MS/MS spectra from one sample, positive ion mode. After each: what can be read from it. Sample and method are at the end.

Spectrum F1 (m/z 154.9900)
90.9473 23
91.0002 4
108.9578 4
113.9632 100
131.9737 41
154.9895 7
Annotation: Likely inorganic or metal-containing ion. Retention time: 13.1 min.

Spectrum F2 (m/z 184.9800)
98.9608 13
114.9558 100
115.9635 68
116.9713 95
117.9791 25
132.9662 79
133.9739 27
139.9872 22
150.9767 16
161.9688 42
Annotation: Likely inorganic or metal-containing ion. Retention time: 13.1 min.

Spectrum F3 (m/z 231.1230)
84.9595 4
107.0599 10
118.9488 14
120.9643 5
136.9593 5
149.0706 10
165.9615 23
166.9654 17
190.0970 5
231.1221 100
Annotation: Tentative composition C12H15N4O+. Retention time: 13.1 min.

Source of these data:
Source given for the study: environmental samples
MS platform: Q Exactive
Study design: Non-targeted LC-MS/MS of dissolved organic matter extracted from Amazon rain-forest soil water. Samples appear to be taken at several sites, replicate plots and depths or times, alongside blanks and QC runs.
Sample metadata: material: soil dissolved organic matter; method: C18 reverse phase, positive mode, Q Exactive; extract: solid phase extraction (PPL), methanol; setting: Amazon rain-forest soil
Dataset: Soil DOM
Keywords: DOM, Dissolved Organic Matter, Environmnetal Metabolomics, Soil
MassIVE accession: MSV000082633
